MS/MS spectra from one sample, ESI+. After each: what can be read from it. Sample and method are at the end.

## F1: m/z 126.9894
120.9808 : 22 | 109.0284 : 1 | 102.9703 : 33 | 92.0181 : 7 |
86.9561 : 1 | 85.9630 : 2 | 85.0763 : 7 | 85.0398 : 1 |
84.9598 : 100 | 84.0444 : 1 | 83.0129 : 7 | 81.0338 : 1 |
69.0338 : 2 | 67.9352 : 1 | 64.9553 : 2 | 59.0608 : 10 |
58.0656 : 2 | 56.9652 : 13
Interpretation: Reads as inorganic or metal-containing ion. Elutes at 431 s.

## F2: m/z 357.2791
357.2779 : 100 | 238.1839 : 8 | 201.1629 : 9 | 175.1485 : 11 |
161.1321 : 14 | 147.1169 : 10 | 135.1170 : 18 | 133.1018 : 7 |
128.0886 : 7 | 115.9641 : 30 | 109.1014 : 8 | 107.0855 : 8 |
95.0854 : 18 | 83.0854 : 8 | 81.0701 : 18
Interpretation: Ion formula probably C24H37O2+. Elutes at 473 s.
Peak formulas, by exact mass: 81.0701 C6H9+; 83.0854 C6H11+; 95.0854 C7H11+; 107.0855 C8H11+; 109.1014 C8H13+; 133.1018 C10H13+; 135.1170 C10H15+; 147.1169 C11H15+; 161.1321 C12H17+; 175.1485 C13H19+; 201.1629 C15H21+; 357.2779 C24H37O2+ (precursor)

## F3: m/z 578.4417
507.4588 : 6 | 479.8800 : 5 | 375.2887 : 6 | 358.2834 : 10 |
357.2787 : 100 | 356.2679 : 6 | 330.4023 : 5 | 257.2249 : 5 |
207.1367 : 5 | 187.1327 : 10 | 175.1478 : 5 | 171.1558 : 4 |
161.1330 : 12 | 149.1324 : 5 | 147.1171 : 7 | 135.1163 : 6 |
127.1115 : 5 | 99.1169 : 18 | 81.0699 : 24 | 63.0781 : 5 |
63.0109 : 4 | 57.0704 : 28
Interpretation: Ion C34H60NO6+, likely [M+NH4]+ of C34H56O6; structure open. Elutes at 442 s.
Peak formulas, by exact mass: 57.0704 C4H9+; 81.0699 C6H9+; 99.1169 C7H15+; 127.1115 C8H15O+; 135.1163 C10H15+; 147.1171 C11H15+; 149.1324 C11H17+; 161.1330 C12H17+; 175.1478 C13H19+; 187.1327 C10H19O3+; 257.2249 C19H29+; 357.2787 C24H37O2+; 375.2887 C24H39O3+

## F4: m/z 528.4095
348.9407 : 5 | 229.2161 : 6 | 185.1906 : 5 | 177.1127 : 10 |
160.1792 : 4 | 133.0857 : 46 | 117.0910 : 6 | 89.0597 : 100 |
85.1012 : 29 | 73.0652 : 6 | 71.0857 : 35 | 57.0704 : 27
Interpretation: Likely CCCCCCCCCCOCCOCCOCCOCCOCCOCCOCCOCCO or a close isomer (C26H54O9, [M+NH4]+). Likely class: Organooxygen compounds. Elutes at 372 s.
Chance of each structure for C26H54O9 [M+NH4]+: CCCCCCCCCCOCCOCCOCCOCCOCCOCCOCCOCCO 0.71; something else 0.29
Peak formulas, by exact mass: 57.0704 C4H9+; 71.0857 C5H11+; 73.0652 C4H9O+; 85.1012 C6H13+; 89.0597 C4H9O2+; 117.0910 C6H13O2+; 133.0857 C6H13O3+; 177.1127 C8H17O4+; 185.1906 C12H25O+; 229.2161 C14H29O2+

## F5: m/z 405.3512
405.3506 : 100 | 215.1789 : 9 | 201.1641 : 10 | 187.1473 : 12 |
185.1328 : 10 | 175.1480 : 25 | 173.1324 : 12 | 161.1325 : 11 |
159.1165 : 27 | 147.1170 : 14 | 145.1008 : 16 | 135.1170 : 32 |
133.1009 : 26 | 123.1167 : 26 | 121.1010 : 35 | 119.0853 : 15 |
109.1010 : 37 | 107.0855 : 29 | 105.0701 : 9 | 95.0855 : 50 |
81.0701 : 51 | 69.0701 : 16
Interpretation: Ion formula probably C30H45+. Elutes at 424 s.
Peak formulas, by exact mass: 69.0701 C5H9+; 81.0701 C6H9+; 95.0855 C7H11+; 105.0701 C8H9+; 107.0855 C8H11+; 109.1010 C8H13+; 119.0853 C9H11+; 121.1010 C9H13+; 123.1167 C9H15+; 133.1009 C10H13+; 135.1170 C10H15+; 145.1008 C11H13+; 147.1170 C11H15+; 159.1165 C12H15+; 161.1325 C12H17+; 173.1324 C13H17+; 175.1480 C13H19+; 185.1328 C14H17+; 187.1473 C14H19+; 201.1641 C15H21+; 215.1789 C16H23+; 405.3506 C30H45+ (precursor)

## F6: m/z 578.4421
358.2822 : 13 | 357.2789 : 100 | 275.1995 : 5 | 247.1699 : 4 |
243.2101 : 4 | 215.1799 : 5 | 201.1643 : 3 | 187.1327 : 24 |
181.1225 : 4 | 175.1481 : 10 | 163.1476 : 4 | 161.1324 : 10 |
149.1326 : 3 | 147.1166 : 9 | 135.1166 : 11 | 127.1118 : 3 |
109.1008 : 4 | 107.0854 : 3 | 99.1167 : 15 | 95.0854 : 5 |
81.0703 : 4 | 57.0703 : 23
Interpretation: Ion C34H60NO6+, likely [M+NH4]+ of C34H56O6; structure open. Elutes at 472 s.
Peak formulas, by exact mass: 57.0703 C4H9+; 81.0703 C6H9+; 95.0854 C7H11+; 99.1167 C7H15+; 109.1008 C8H13+; 135.1166 C10H15+; 147.1166 C11H15+; 161.1324 C12H17+; 175.1481 C13H19+; 181.1225 C11H17O2+; 187.1327 C10H19O3+; 215.1799 C16H23+; 247.1699 C16H23O2+; 275.1995 C18H27O2+; 357.2789 C24H37O2+

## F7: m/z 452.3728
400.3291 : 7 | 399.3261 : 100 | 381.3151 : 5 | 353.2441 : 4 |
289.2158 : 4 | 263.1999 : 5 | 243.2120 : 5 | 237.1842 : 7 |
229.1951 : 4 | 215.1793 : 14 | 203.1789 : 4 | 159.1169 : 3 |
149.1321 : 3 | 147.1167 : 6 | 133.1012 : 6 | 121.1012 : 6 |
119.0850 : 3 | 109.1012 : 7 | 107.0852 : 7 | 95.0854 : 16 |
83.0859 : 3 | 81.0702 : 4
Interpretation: [M+NH4]+ of C27H46O4; a weak lead is 3beta,7beta-Dihydroxy-5beta-cholestan-26-oic acid, CC(CCCC(C)C1CCC2C3C(O)CC4CC(O)CCC4(C)C3CCC12C)C(=O)O or something close to it. Likely class: Steroids and steroid derivatives. Elutes at 401 s.
Chance of each structure for C27H46O4 [M+NH4]+: 3beta,12alpha-Dihydroxy-5beta-cholestan-26-oic acid, CC(CCCC(C)C1CCC2C3CCC4CC(O)CCC4(C)C3CC(O)C12C)C(=O)O 0.15; 3beta,7beta-Dihydroxy-5beta-cholestan-26-oic acid, CC(CCCC(C)C1CCC2C3C(O)CC4CC(O)CCC4(C)C3CCC12C)C(=O)O 0.12; something else 0.73
Peak formulas, by exact mass: 81.0702 C6H9+; 95.0854 C7H11+; 107.0852 C8H11+; 109.1012 C8H13+; 121.1012 C9H13+; 133.1012 C10H13+; 147.1167 C11H15+; 215.1793 C16H23+; 229.1951 C17H25+; 237.1842 C15H25O2+; 263.1999 C17H27O2+; 381.3151 C27H41O+ (H9NO3 lost); 399.3261 C27H43O2+ (2 H2O + NH3 lost)

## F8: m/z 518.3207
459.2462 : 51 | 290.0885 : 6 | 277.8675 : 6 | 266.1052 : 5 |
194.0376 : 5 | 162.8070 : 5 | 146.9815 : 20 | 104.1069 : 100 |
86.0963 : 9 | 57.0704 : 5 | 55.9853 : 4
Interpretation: Probably LPC 16:0, C24H50NO7P, as [M+Na]+. Elutes at 377 s.
Peak formulas, by exact mass: 57.0704 C4H9+; 86.0963 C5H12N+; 104.1069 C5H14NO+; 146.9815 C2H5NaO4P+; 459.2462 C21H41NaO7P+ (C3H9N lost)

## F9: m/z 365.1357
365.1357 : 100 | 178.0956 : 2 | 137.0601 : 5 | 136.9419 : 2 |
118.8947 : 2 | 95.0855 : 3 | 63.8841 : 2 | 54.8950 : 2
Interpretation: Ion formula probably C20H22NaO5+. Elutes at 383 s.
Chance of each structure for C20H22O5 [M+Na]+: COc1ccc(CC2COC(=O)C2Cc2cccc(O)c2)cc1OC 0.09; COc1ccc(CC2COC(=O)C2Cc2ccc(O)cc2)cc1OC 0.03; something else 0.88
Peak formulas, by exact mass: 95.0855 C7H11+; 137.0601 C8H9O2+; 365.1357 C20H22NaO5+ (precursor)

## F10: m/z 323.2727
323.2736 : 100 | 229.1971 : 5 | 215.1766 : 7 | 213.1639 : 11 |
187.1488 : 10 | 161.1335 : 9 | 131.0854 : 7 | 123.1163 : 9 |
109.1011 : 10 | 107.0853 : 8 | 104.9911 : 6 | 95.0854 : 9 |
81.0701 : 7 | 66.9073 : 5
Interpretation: Composition C24H35+; not identified further. A better scan would help confirm this. Elutes at 402 s.
Peak formulas, by exact mass: 81.0701 C6H9+; 95.0854 C7H11+; 107.0853 C8H11+; 109.1011 C8H13+; 123.1163 C9H15+; 131.0854 C10H11+; 187.1488 C14H19+; 213.1639 C16H21+; 323.2736 C24H35+ (precursor)

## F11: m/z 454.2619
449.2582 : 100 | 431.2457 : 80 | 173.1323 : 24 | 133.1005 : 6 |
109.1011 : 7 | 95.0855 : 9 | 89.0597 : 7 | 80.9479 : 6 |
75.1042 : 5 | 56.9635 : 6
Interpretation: By mass alone: 173.1323 C13H17+, 133.1005 C10H13+, 109.1011 C8H13+, 95.0855 C7H11+, 89.0597 C4H9O2+. Elutes at 409 s.

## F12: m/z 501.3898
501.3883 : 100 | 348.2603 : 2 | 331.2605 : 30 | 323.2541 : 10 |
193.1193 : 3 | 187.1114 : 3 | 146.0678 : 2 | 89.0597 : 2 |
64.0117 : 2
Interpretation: Formula candidates: C27H53N2O6+, score 0.56. Assuming C27H53N2O6+: peaks explained: 331.2605 C17H35N2O4+, 323.2541 C15H35N2O5+, 187.1114 C13H15O+. Elutes at 391 s.

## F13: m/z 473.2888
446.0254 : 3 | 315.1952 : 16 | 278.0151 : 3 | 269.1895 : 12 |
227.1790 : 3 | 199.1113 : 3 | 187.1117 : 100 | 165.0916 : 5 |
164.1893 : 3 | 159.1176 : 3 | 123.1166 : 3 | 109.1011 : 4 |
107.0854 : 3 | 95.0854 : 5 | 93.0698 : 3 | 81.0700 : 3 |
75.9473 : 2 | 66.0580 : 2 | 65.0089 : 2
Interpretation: Formula candidates: C28H41O6+, score 0.76. Assuming C28H41O6+: peaks explained: 315.1952 C20H27O3+, 269.1895 C19H25O+, 187.1117 C13H15O+, 165.0916 C10H13O2+, 109.1011 C8H13+, 95.0854 C7H11+. Elutes at 413 s.

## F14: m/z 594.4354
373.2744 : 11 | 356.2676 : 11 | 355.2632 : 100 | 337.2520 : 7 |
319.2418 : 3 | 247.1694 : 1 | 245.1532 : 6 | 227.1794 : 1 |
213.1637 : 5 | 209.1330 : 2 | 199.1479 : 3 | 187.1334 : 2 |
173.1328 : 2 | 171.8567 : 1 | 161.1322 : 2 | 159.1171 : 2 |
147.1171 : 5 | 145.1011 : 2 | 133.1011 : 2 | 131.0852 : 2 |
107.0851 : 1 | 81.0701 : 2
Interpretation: Ion C34H60NO7+, likely [M+NH4]+ of C34H56O7; structure open. Much of the strong signal is not assigned to this ion. Elutes at 423 s.

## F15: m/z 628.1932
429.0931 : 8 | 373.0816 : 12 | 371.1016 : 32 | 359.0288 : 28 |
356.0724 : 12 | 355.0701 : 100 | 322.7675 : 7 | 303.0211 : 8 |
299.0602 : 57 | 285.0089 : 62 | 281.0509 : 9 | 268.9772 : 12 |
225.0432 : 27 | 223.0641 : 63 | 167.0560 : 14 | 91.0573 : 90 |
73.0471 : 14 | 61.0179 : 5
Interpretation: Reads as siloxane background ion. Elutes at 518 s.

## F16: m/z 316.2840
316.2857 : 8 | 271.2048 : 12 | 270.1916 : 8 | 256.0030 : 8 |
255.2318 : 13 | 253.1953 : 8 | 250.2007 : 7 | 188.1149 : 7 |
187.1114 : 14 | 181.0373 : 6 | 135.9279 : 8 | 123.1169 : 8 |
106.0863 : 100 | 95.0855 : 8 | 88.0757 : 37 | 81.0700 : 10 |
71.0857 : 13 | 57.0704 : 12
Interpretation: Ion formula probably C18H38NO3+. This spectrum alone may not be enough to confirm it. Elutes at 377 s.
Chance of each structure for C18H37NO3 [M+H]+: N-[2-(2-hydroxyethoxy)ethyl]tetradecanamide, CCCCCCCCCCCCCC(=O)NCCOCCO 0.49; something else 0.51
Peak formulas, by exact mass: 57.0704 C4H9+; 71.0857 C5H11+; 81.0700 C6H9+; 88.0757 C4H10NO+; 95.0855 C7H11+; 106.0863 C4H12NO2+; 123.1169 C9H15+; 255.2318 C16H31O2+ (C2H7NO lost); 316.2857 C18H38NO3+ (precursor)

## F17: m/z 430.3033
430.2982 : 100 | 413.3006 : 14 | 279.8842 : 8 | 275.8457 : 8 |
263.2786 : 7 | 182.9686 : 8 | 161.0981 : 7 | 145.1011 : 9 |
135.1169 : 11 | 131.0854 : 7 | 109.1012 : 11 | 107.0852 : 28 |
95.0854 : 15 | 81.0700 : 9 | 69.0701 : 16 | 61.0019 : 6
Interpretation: By mass alone: 145.1011 C11H13+, 135.1169 C10H15+, 131.0854 C10H11+, 109.1012 C8H13+, 107.0852 C8H11+, 95.0854 C7H11+, 81.0700 C6H9+, 69.0701 C5H9+. Elutes at 389 s.

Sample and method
Species: Rattus norvegicus
Acquired on: maXis
Preparation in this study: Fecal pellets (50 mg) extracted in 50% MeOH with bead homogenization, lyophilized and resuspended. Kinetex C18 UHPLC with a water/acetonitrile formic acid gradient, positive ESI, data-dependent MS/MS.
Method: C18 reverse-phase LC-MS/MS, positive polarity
Material: feces
Dataset: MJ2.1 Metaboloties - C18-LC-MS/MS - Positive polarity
Tags: MJ2.1 metabolites
